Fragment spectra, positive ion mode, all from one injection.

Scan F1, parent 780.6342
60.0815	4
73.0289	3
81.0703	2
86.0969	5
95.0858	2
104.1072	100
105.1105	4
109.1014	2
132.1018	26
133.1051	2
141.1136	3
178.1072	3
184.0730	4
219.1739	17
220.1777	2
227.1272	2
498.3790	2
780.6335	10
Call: Best ion formula, uncertain: C46H86NO8+. Elutes at 56.2 min.
Peak formulas, by exact mass: 780.6335: C46H86NO8+ (precursor); 219.1739: C15H23O+; 132.1018: C6H14NO2+; 104.1072: C5H14NO+; 86.0969: C5H12N+; 60.0815: C3H10N+

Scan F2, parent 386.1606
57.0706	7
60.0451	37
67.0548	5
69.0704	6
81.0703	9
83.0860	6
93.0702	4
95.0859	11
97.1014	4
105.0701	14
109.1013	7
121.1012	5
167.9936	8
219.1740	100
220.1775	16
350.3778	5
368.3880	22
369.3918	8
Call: Ion C22H28NOS2+, likely [M+H]+ of C22H27NOS2; structure open. Elutes at 56.1 min.
Peak formulas, by exact mass: 219.1740: C15H23O+; 167.9936: C7H6NS2+; 121.1012: C9H13+; 109.1013: C8H13+; 105.0701: C8H9+; 97.1014: C7H13+; 95.0859: C7H11+; 93.0702: C7H9+; 83.0860: C6H11+; 81.0703: C6H9+; 69.0704: C5H9+; 67.0548: C5H7+; 60.0451: C2H6NO+; 57.0706: C4H9+
Possible structures for C22H27NOS2 [M+H]+ (probability): CC(C)(C)c1cc(Cn2c(=S)sc3ccccc32)cc(C(C)(C)C)c1O: 20%; CC(C)(C)c1cc(CSc2nc3ccccc3s2)cc(C(C)(C)C)c1O: 6%; CCC(C)c1cc(Cn2c(=S)sc3ccccc32)cc(C(C)CC)c1O: 5%; none of these: 69%

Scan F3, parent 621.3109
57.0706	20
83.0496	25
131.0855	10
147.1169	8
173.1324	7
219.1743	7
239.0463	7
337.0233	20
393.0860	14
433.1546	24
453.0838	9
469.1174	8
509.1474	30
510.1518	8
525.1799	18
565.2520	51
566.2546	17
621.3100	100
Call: Fragments with one fitting formula: 173.1324 C13H17+, 147.1169 C11H15+, 131.0855 C10H11+, 83.0496 C5H7O+. Elutes at 56.2 min.

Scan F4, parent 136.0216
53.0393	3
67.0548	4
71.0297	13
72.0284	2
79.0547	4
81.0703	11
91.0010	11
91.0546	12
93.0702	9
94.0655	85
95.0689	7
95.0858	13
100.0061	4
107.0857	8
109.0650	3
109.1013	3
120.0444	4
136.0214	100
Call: Best ion formula, uncertain: C7H6NS+. This spectrum alone may not be enough to confirm it. Some main peaks are unassigned, so the spectrum may be mixed. Elutes at 56.1 min.

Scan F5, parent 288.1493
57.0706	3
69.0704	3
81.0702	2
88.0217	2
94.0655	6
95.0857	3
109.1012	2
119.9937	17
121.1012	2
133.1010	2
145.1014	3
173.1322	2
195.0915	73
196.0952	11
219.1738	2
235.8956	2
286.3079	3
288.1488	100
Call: Tentatively Triphenylguanidine, c1ccc(N=C(Nc2ccccc2)Nc2ccccc2)cc1 or a related isomer (C19H17N3, [M+H]+). Elutes at 56.1 min.
Peak formulas, by exact mass: 288.1488: C19H18N3+ (precursor); 195.0915: C13H11N2+; 145.1014: C11H13+; 94.0655: C6H8N+; 69.0704: C5H9+; 57.0706: C4H9+
Possible structures for C19H17N3 [M+H]+ (probability): Triphenylguanidine, c1ccc(N=C(Nc2ccccc2)Nc2ccccc2)cc1: 45%; C.I. Basic Red 9, N=C1C=CC(=C(c2ccc(N)cc2)c2ccc(N)cc2)C=C1: 3%; none of these: 52%

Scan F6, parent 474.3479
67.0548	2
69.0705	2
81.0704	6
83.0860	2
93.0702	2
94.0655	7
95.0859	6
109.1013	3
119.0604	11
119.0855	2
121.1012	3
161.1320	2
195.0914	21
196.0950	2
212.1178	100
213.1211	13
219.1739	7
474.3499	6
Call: Fragments with one fitting formula: 119.0604 C7H7N2+, 95.0859 C7H11+, 94.0655 C6H8N+, 81.0704 C6H9+. Formula candidates: C31H44N3O+ (81% of fragment height). Elutes at 56.1 min.

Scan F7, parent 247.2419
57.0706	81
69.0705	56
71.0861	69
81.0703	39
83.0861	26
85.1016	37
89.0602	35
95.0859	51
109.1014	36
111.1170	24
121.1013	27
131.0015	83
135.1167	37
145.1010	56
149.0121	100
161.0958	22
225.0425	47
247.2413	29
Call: Best ion formula, uncertain: C18H31+. Elutes at 56.1 min.
Peak formulas, by exact mass: 247.2413: C18H31+ (precursor); 135.1167: C10H15+; 121.1013: C9H13+; 111.1170: C8H15+; 109.1014: C8H13+; 95.0859: C7H11+; 85.1016: C6H13+; 83.0861: C6H11+; 81.0703: C6H9+; 71.0861: C5H11+; 69.0705: C5H9+; 57.0706: C4H9+

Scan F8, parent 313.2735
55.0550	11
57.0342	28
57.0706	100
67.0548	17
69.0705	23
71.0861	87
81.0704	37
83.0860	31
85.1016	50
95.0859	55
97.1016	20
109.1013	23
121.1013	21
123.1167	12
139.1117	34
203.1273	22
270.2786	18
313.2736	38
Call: Likely the lipid MG 16:0 (C19H38O4, [M+H-H2O]+). Elutes at 56.2 min.
Peak formulas, by exact mass: 313.2736: C19H37O3+ (precursor); 139.1117: C9H15O+; 123.1167: C9H15+; 121.1013: C9H13+; 109.1013: C8H13+; 97.1016: C7H13+; 95.0859: C7H11+; 85.1016: C6H13+; 83.0860: C6H11+; 81.0704: C6H9+; 71.0861: C5H11+; 69.0705: C5H9+; 67.0548: C5H7+; 57.0706: C4H9+; 57.0342: C3H5O+; 55.0550: C4H7+

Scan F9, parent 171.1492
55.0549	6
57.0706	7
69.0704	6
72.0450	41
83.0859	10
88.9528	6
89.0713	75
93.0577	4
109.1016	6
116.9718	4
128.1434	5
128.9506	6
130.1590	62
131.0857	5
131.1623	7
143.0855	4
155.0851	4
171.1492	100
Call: [M+H]+ of C9H18N2O; best candidate, uncertain: 3-Cyclohexyl-1,1-dimethylurea, CN(C)C(=O)NC1CCCCC1. Elutes at 56.0 min.
Peak formulas, by exact mass: 171.1492: C9H19N2O+ (precursor); 128.1434: C8H18N+; 109.1016: C8H13+; 89.0713: C3H9N2O+; 83.0859: C6H11+; 72.0450: C3H6NO+; 69.0704: C5H9+; 57.0706: C4H9+; 55.0549: C4H7+
Possible structures for C9H18N2O [M+H]+ (probability): 3-Cyclohexyl-1,1-dimethylurea, CN(C)C(=O)NC1CCCCC1: 51%; none of these: 49%

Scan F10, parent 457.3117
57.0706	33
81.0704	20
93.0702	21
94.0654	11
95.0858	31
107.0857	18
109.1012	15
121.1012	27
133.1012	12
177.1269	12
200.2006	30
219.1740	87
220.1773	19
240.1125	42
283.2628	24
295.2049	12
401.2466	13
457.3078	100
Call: Fragments with one fitting formula: 133.1012 C10H13+, 121.1012 C9H13+, 109.1012 C8H13+, 107.0857 C8H11+, 95.0858 C7H11+, 94.0654 C6H8N+, 93.0702 C7H9+, 81.0704 C6H9+. Elutes at 56.1 min.

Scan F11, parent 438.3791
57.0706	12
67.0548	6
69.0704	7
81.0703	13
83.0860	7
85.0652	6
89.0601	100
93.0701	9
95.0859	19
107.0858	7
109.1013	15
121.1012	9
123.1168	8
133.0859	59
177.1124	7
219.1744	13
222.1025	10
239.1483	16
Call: Fragments with one fitting formula: 133.0859 C6H13O3+, 123.1168 C9H15+, 121.1012 C9H13+, 109.1013 C8H13+, 107.0858 C8H11+, 95.0859 C7H11+, 93.0701 C7H9+, 89.0601 C4H9O2+, 85.0652 C5H9O+, 83.0860 C6H11+, 81.0703 C6H9+, 69.0704 C5H9+. Often a marker: 133.0859 (polyethylene glycol unit), 89.0601 (polyethylene glycol unit); isomers are possible. Elutes at 56.1 min.

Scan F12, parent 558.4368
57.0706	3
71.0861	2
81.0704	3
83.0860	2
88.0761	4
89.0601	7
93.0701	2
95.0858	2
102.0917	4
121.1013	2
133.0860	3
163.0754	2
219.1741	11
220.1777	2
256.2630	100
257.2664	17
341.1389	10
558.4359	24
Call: Formula candidates: C31H60NO7+ (75% of fragment height). Under C31H60NO7+: fragment formulas: 256.2630 C16H34NO+, 219.1741 C15H23O+, 88.0761 C4H10NO+. Elutes at 56.2 min.

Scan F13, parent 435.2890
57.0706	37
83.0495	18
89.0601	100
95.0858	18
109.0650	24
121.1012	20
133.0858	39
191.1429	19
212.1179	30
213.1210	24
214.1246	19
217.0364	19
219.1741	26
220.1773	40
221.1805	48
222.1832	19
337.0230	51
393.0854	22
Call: Fragments with one fitting formula: 133.0858 C6H13O3+, 121.1012 C9H13+, 109.0650 C7H9O+, 95.0858 C7H11+, 89.0601 C4H9O2+, 83.0495 C5H7O+. Often a marker: 133.0858 (polyethylene glycol unit), 89.0601 (polyethylene glycol unit); isomers are possible. Elutes at 56.2 min.

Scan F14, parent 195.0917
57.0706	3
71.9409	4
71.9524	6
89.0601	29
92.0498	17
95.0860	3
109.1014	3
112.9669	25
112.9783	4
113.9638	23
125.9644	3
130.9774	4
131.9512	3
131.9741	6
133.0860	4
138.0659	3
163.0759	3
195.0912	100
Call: Best ion formula, uncertain: C13H11N2+. Possibly formed in the source. Elutes at 56.1 min.

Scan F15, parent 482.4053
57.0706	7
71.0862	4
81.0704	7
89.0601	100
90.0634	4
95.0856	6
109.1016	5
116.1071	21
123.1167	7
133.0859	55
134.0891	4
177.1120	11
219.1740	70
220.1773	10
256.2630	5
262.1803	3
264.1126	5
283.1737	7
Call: Composition C25H56NO7+; not identified further. A better scan would help confirm this. Elutes at 56.1 min.
Peak formulas, by exact mass: 256.2630: C16H34NO+; 219.1740: C15H23O+; 123.1167: C9H15+; 109.1016: C8H13+; 95.0856: C7H11+; 81.0704: C6H9+; 71.0862: C5H11+; 57.0706: C4H9+

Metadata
Sample origin: Nelumbo nucifera
Instrument: Q Exactive
Study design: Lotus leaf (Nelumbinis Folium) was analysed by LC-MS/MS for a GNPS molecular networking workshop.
Sample metadata: method: Q Exactive; material: leaf
Study: Workshop molecular network
Tags: Lotus leaf (Nelumbinis Folium), GNPS
MassIVE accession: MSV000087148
